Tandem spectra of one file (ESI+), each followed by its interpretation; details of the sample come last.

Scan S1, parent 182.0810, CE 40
strong (>30%): 105.0336 [C7H5O+] 136.0755 [C8H10NO+]
medium (5-30%): 77.0393 [C6H5+] 91.0546 [C7H7+] 95.0493 [C6H7O+] 113.9637 119.0492 [C8H7O+] 123.0439 [C7H7O2+] 137.0453 165.0540 [C9H9O3+]
Call: Ion C9H12NO3+, likely [M+H]+ of C9H11NO3; structure open. Confidence 0.85. tR 2.2 min.

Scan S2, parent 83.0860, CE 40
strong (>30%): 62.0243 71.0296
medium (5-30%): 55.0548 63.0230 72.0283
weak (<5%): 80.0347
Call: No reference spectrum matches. No confident formula. By mass alone: 55.0548 C4H7+. The spectrum may be mixed. tR 2.2 min.

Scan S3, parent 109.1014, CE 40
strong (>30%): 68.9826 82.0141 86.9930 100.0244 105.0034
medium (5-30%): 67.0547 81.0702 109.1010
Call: Ion formula probably C8H13+. This spectrum alone may not be enough to confirm it. Some main peaks are unassigned, so the spectrum may be mixed. tR 2.2 min.

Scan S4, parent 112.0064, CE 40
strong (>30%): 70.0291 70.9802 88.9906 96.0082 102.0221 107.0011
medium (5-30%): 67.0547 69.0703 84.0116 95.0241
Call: Probably not a sample metabolite as such: calcium adduct ion, CaC3H6NO+. Confidence 0.65. tR 2.2 min.

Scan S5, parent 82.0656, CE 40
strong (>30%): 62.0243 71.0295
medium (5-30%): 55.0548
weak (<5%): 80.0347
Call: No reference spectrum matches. No confident formula. By mass alone: 55.0548 C4H7+. The spectrum may be mixed. tR 2.2 min.

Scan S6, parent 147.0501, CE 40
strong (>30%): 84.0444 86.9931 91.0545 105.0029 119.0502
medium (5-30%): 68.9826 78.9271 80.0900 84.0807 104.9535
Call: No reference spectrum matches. No confident formula. Mass differences fit C3H6 to 105.0029. tR 2.2 min.

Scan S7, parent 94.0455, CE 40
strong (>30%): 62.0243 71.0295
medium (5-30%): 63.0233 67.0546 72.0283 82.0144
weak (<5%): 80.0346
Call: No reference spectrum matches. No confident formula. tR 2.2 min.

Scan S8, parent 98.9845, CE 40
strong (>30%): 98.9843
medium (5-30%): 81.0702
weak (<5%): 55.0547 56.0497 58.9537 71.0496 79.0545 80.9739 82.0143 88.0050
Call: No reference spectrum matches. No confident formula. Mass differences fit H2O to 80.9739. tR 2.2 min.

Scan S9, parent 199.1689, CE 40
strong (>30%): 69.0703 [C5H9+] 111.1167 [C8H15+]
medium (5-30%): 55.0550 [C4H7+] 74.0967 113.0085 131.0191 154.0420 156.9748 159.0154 177.0251
Call: Ion C12H23O2+, likely [M+H]+ of C12H22O2; structure open. Confidence 0.85. tR 2.2 min.

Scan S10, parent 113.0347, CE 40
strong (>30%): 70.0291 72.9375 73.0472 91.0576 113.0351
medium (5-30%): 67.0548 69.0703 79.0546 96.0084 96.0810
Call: Composition C4H5N2O2+; not identified further. Some main peaks are unassigned, so the spectrum may be mixed. tR 2.2 min.

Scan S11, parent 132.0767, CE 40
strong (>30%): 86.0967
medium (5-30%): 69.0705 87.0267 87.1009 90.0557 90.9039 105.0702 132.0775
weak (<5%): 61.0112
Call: Composition C4H10N3O2+; not identified further. Some main peaks are unassigned, so the spectrum may be mixed. The spectrum may be mixed. tR 2.2 min.

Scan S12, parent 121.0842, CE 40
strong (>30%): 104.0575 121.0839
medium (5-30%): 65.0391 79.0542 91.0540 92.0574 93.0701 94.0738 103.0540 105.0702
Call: Composition C8H10N+; not identified further. What was isolated is the M+1 isotope of that ion. The spectrum may be mixed. tR 2.2 min.

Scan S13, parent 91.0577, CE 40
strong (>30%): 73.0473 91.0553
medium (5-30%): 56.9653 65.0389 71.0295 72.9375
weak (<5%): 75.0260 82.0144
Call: Likely siloxane background ion. Confidence 0.95. The spectrum may be mixed. tR 2.2 min.

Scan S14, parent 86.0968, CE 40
strong (>30%): 68.9826 69.0704 [C5H9+] 86.0967 [C5H12N+ precursor]
medium (5-30%): 57.0577
weak (<5%): 58.0654 [C3H8N+] 69.0342
Call: Ion C5H12N+, likely [M+H]+ of C5H11N; structure open. Confidence 0.79. tR 2.2 min.
Chance of each structure for C5H11N [M+H]+: Piperidine, C1CCNCC1 (45%); Cyclopentylamine, NC1CCCC1 (12%); pent-1-en-2-amine, C=C(N)CCC (6%); pentan-2-imine, CCCC(C)=N (5%); 2-methylbutan-1-imine, CCC(C)C=N (4%); other (28%)

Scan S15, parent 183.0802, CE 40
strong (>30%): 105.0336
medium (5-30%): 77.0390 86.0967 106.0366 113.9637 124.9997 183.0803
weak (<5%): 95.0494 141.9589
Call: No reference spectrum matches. No confident formula. Mass differences fit C6H6 to 105.0336. By mass alone: 86.0967 C5H12N+, 77.0390 C6H5+. tR 2.2 min.

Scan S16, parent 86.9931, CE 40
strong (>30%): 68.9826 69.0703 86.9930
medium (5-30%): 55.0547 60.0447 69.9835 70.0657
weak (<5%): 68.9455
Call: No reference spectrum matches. No confident formula. Mass differences fit H2O to 68.9826. tR 2.2 min.

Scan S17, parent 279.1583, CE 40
strong (>30%): 149.0231 [C8H5O3+]
medium (5-30%): 57.0703 [C4H9+] 120.0808
weak (<5%): 150.0261
Call: [M+H]+ of C16H22O4; a weak lead is Dibutyl phthalate, CCCCOC(=O)c1ccccc1C(=O)OCCCC or something close to it. Confidence 0.68. tR 2.2 min.
Chance of each structure for C16H22O4 [M+H]+: Dibutyl phthalate, CCCCOC(=O)c1ccccc1C(=O)OCCCC (68%); Diisobutyl phthalate, CC(C)COC(=O)c1ccccc1C(=O)OCC(C)C (9%); other (23%)

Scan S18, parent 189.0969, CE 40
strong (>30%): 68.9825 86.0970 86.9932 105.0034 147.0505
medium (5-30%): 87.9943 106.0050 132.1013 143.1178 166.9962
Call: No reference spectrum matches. No confident formula. Mass differences fit C3H6 to 147.0505. tR 2.2 min.

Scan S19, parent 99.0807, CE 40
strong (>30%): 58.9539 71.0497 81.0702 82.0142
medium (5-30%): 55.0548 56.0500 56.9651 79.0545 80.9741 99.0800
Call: Ion formula probably C6H11O+. A better scan would help confirm this. The spectrum may be mixed. tR 2.2 min.

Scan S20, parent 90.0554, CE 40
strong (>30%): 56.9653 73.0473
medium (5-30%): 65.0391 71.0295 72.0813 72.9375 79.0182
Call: Likely siloxane background ion. Confidence 0.95. The spectrum may be mixed. tR 2.2 min.

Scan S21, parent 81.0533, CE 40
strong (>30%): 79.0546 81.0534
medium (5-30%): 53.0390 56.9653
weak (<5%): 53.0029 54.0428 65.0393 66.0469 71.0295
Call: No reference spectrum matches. No confident formula. The spectrum may be mixed. tR 2.2 min.

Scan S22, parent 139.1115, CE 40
strong (>30%): 69.0337 [C4H5O+] 116.9713 121.0281 139.1112 [C9H15O+ precursor]
Call: Ion formula probably C9H15O+. Confidence 0.72. tR 2.2 min.
Chance of each structure for C9H14O [M+H]+: 2-pentylfuran, CCCCCc1ccco1 (11%); other (89%)

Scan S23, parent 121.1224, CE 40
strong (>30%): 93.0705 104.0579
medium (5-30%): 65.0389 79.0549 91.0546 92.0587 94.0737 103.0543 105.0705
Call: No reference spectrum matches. No confident formula. tR 2.2 min.

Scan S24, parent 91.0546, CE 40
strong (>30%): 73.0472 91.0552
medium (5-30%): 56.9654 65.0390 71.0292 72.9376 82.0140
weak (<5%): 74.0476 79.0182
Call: Likely siloxane background ion. Confidence 0.95. The spectrum may be mixed. tR 2.2 min.

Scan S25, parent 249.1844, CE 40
strong (>30%): 136.0616 161.0958 [C11H13O+]
medium (5-30%): 72.0814 117.0695 [C9H9+] 118.0778 [C9H10+•] 133.0645 [C9H9O+] 136.0388 150.0647 162.0996 176.1196 [C12H16O+•]
Call: Ion C16H25O2+, likely [M+H]+ of C16H24O2; structure open. A better scan would help confirm this. Confidence 0.72. tR 2.2 min.

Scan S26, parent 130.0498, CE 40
strong (>30%): 84.0448 [C4H6NO+]
medium (5-30%): 69.0706 70.9802 78.9979 84.0816 87.9944 88.9906 97.0089 103.0546
Call: Tentatively Pyroglutamic acid, O=C1CCC(C(=O)O)N1 (C5H7NO3, [M+H]+). Confidence 0.67. The spectrum may be mixed. tR 2.2 min.
Chance of each structure: Pyroglutamic acid, O=C1CCC(C(=O)O)N1 as [M+H]+ (67%); glutamic acid, NC(CCC(=O)O)C(=O)O as [M+H-H2O]+ (9%); other (24%)

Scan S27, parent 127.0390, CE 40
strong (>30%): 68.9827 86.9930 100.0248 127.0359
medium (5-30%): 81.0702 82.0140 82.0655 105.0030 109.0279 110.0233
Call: Probably not a sample metabolite as such: magnesium adduct ion, MgC8H7+. Confidence 0.51. The spectrum may be mixed. tR 2.2 min.

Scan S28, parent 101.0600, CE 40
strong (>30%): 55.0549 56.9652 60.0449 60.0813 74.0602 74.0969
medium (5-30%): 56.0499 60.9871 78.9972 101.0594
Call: Ion formula probably C5H9O2+. This spectrum alone may not be enough to confirm it. Some main peaks are unassigned, so the spectrum may be mixed. The spectrum may be mixed. tR 2.2 min.

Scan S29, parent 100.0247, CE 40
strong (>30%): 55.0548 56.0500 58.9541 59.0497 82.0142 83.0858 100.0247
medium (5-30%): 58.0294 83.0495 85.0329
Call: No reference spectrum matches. No confident formula. Mass differences fit H2O to 82.0142. tR 2.2 min.

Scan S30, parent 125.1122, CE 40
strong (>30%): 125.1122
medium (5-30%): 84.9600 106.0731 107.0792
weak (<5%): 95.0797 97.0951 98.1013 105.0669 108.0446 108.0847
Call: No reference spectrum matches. No confident formula. Mass differences fit HCN to 98.1013. tR 2.2 min.

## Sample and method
Source: Homo sapiens
Instrument: Thermo Q Exactive HF-X Orbitrap
Study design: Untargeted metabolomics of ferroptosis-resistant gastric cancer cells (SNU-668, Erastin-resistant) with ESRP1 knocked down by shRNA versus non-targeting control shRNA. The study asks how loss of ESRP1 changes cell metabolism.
Run details: material: gastric cancer cells; strain: SNU-668 Erastin-resistant; genotype: ESRP1 knockdown (shRNA); method: positive ion mode; chromatography: Reversed phase; ACQUITY UPLC HSS T3 (100 x 2.1 mm, 1.8 µm)
Study: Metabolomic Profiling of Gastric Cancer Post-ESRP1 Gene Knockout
